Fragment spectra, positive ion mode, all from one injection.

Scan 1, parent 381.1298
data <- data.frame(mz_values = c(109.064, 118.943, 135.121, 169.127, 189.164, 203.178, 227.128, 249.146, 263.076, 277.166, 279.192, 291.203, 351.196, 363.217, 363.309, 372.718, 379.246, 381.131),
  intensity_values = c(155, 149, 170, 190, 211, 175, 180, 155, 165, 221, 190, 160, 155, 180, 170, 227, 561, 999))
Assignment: Tentative composition C20H22NaO6+. This ion alone may not settle the call. Some main peaks are unassigned, so the spectrum may be mixed. Observed at 5.5 min.

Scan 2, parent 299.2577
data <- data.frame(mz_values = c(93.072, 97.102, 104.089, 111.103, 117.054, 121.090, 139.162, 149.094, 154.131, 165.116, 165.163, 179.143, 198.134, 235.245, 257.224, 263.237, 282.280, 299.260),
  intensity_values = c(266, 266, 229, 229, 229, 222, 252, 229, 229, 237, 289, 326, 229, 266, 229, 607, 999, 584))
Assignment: Tentative composition C18H35O3+. Some main peaks are unassigned, so the spectrum may be mixed. Observed at 5.5 min.

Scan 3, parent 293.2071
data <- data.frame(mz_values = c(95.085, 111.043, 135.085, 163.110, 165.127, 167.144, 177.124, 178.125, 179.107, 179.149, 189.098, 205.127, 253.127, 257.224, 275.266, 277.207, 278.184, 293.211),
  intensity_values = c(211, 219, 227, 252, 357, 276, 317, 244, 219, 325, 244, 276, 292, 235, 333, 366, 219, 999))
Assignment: Tentative composition C18H29O3+. A better scan would help confirm this. Some main peaks are unassigned, so the spectrum may be mixed. Observed at 5.5 min.

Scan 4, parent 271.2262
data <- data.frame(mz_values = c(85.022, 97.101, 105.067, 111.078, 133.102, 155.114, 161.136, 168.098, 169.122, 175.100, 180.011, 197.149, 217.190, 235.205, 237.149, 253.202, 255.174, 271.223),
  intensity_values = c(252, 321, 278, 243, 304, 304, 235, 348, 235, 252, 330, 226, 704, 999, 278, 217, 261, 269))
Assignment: Tentative composition C16H31O3+. Some main peaks are unassigned, so the spectrum may be mixed. Observed at 5.5 min.

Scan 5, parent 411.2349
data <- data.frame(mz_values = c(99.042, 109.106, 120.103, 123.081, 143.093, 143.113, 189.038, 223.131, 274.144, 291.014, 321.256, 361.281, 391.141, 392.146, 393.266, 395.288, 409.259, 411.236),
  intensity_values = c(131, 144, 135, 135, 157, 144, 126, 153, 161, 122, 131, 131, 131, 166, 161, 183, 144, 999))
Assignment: The ion is C20H36NaO7+. This ion alone may not settle the call. Observed at 5.5 min.

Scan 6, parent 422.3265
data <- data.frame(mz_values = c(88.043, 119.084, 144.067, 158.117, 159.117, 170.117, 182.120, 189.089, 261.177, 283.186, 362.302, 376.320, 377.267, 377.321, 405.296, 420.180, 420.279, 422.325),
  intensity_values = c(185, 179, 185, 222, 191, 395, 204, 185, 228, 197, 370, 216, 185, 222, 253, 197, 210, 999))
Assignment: Tentative composition C25H44NO4+. Observed at 5.5 min.
Fragment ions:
  m/z 422.325 C25H44NO4+ precursor
  m/z 405.296 C25H41O4+ (loss of NH3)
  m/z 377.267 C23H37O4+ (loss of C2H7N)
  m/z 376.320 C24H42NO2+ (loss of CH2O2)
  m/z 362.302 C23H40NO2+ (loss of C2H4O2)
  m/z 170.117 C9H16NO2+
  m/z 159.117 C12H15+
  m/z 158.117 C8H16NO2+
  m/z 144.067 C6H10NO3+
  m/z 119.084 C9H11+

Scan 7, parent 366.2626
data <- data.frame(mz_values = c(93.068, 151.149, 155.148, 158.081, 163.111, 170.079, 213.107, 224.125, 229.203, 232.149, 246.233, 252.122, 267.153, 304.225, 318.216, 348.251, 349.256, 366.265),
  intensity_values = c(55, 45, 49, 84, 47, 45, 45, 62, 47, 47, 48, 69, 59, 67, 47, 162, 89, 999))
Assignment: Tentative composition C21H36NO4+. A better scan would help confirm this. Observed at 5.6 min.
Fragment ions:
  m/z 366.265 C21H36NO4+ precursor
  m/z 348.251 C21H34NO3+ (loss of H2O)
  m/z 304.225 C19H30NO2+ (loss of C2H6O2)
  m/z 252.122 C13H18NO4+
  m/z 170.079 C8H12NO3+
  m/z 163.111 C11H15O+
  m/z 158.081 C7H12NO3+
  m/z 151.149 C11H19+
  m/z 93.068 C7H9+

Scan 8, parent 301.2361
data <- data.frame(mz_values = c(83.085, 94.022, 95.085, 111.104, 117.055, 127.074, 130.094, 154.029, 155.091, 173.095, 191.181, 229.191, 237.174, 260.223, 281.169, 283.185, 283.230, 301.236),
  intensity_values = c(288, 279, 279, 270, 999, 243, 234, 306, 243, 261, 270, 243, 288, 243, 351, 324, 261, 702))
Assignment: Fragments with one fitting formula: 83.085 C6H11+. Observed at 5.6 min.

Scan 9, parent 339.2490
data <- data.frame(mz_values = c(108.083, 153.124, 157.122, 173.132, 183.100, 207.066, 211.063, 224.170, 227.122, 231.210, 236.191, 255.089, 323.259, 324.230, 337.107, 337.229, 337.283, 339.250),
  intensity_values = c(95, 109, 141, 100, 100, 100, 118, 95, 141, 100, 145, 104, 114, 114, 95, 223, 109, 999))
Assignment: Tentative composition C18H36NaO4+. This ion alone may not settle the call. Observed at 5.6 min.

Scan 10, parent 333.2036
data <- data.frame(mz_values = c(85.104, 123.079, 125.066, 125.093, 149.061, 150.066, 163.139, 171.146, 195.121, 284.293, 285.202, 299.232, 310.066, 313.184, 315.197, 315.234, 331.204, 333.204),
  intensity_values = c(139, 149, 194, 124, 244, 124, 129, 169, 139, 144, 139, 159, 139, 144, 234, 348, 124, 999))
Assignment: Tentative composition C18H30NaO4+. This ion alone may not settle the call. Some main peaks are unassigned, so the spectrum may be mixed. Observed at 5.6 min.

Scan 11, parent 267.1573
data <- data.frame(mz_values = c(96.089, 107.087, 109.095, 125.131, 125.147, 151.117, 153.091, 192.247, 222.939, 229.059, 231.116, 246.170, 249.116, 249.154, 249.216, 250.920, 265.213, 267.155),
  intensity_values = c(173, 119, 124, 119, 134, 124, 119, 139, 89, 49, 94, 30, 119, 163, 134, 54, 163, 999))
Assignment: Tentative composition C13H24NaO4+. This ion alone may not settle the call. Observed at 5.6 min.

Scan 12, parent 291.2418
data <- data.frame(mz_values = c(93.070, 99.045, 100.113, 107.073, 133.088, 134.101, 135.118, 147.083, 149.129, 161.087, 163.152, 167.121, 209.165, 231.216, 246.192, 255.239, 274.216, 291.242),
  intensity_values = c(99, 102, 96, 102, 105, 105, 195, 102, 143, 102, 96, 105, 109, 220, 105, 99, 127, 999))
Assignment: The ion is C18H31N2O+. A better scan would help confirm this. Observed at 5.7 min.

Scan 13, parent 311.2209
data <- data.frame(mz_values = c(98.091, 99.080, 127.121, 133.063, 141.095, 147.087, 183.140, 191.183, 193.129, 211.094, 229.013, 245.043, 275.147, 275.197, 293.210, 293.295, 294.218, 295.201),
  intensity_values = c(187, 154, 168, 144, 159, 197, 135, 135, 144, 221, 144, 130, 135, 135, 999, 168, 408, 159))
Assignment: Tentative composition C18H31O4+. A better scan would help confirm this. Some main peaks are unassigned, so the spectrum may be mixed. Observed at 5.7 min.

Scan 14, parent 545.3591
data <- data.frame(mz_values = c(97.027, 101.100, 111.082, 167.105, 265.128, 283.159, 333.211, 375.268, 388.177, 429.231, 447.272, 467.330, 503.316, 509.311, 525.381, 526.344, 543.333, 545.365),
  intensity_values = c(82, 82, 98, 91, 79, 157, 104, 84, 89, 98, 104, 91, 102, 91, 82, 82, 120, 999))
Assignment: Tentative composition C27H54NaO9+. This ion alone may not settle the call. Observed at 5.7 min.

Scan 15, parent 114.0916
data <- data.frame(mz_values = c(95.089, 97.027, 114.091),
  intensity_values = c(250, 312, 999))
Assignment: Tentative composition C6H12NO+. A better scan would help confirm this. Observed at 5.7 min.

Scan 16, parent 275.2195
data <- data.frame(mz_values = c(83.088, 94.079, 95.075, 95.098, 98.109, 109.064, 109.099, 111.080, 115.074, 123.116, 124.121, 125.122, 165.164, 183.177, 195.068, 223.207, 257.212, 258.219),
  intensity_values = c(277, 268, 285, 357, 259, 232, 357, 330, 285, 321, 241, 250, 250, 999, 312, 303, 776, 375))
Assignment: A weak lead: MG 12:0, C15H30O4, [M+H]+. Observed at 5.7 min.
Fragment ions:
  m/z 257.212 C15H29O3+ (loss of H2O)
  m/z 183.177 C12H23O+ (loss of C3H8O3)
  m/z 165.164 C12H21+
  m/z 123.116 C9H15+
  m/z 115.074 C6H11O2+
  m/z 111.080 C7H11O+
  m/z 109.064 C7H9O+

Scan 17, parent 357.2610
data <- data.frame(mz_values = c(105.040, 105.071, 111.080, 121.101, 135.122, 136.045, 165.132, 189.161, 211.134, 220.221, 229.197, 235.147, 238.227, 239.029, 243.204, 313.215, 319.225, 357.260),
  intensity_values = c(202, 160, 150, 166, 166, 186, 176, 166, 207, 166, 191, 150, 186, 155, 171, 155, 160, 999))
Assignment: Tentative composition C18H38NaO5+. This ion alone may not settle the call. Observed at 5.7 min.

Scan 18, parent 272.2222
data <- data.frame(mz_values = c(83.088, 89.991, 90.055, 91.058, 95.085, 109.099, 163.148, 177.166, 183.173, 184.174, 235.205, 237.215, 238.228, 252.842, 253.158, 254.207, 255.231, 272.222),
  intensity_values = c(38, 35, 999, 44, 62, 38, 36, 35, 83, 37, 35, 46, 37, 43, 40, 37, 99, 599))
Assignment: C15H30NO3+; most likely C15H29NO3 as [M+H]+. No structure assigned. Observed at 5.7 min.
Fragment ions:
  m/z 272.222 C15H30NO3+ precursor
  m/z 183.173 C12H23O+ (loss of C3H7NO2)
  m/z 95.085 C7H11+
  m/z 90.055 C3H8NO2+

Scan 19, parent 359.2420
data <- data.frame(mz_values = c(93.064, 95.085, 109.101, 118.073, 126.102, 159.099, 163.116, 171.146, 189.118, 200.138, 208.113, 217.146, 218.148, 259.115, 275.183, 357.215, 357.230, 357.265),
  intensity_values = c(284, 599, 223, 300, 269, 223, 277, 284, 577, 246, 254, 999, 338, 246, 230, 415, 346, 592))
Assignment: Unknown. Observed at 5.7 min.

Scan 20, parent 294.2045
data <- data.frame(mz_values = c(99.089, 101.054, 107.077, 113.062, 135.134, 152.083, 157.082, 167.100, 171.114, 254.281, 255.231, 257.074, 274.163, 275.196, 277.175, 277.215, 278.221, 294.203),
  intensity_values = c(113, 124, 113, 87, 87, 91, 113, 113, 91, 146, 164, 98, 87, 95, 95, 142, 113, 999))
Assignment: The ion is C15H29NNaO3+. This ion alone may not settle the call. Observed at 5.8 min.

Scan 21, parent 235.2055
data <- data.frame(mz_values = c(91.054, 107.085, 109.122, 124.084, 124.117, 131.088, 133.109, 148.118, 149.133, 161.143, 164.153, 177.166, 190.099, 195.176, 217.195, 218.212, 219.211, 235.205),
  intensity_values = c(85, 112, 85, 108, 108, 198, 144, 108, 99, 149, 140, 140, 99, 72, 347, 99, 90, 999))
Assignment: The ion is C16H27O+. A better scan would help confirm this. Observed at 5.8 min.

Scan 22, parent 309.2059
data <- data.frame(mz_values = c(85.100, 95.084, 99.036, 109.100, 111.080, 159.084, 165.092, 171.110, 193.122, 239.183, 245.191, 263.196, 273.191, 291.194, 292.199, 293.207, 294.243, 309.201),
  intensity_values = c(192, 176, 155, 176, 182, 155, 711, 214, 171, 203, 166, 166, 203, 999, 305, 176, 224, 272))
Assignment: The ion is C18H29O4+. Observed at 5.8 min.

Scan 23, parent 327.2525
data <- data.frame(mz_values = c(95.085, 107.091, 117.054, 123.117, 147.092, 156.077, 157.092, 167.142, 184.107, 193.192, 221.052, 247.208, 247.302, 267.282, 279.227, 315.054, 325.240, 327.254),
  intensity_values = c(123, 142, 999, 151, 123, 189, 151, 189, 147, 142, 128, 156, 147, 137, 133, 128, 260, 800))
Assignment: Tentative composition C19H35O4+. A better scan would help confirm this. Observed at 5.9 min.

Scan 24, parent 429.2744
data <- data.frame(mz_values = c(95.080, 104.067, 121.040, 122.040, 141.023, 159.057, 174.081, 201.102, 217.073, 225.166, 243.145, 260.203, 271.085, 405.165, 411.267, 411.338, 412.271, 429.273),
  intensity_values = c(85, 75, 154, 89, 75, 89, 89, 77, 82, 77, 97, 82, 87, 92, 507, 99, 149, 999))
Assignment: Tentative composition C25H37N2O4+. Observed at 6.0 min.
Fragment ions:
  m/z 429.273 C25H37N2O4+ precursor
  m/z 411.267 C25H35N2O3+ (loss of H2O)
  m/z 260.203 C17H26NO+
  m/z 225.166 C17H21+
  m/z 201.102 C12H13N2O+
  m/z 159.057 C9H7N2O+
  m/z 121.040 C6H5N2O+

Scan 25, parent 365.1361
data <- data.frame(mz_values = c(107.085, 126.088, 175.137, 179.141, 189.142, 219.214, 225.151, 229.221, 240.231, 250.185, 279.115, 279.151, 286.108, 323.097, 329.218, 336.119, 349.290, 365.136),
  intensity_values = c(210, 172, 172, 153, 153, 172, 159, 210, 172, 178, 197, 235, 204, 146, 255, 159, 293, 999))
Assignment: The ion is C20H22NaO5+. This ion alone may not settle the call. Some main peaks are unassigned, so the spectrum may be mixed. Observed at 6.0 min.

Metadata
Sample origin: Homo sapiens
Mass spectrometer: maXis
Preparation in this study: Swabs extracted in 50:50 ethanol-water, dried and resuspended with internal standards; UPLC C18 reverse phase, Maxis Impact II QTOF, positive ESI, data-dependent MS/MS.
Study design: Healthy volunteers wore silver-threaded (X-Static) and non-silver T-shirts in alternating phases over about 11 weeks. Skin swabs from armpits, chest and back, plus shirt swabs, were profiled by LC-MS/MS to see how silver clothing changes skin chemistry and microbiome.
Sample: clinical group: healthy; method: reverse phase C18, positive ESI, Maxis Impact II; time: Week 11; material: skin swab, chest
Study: Lululemon clothes study
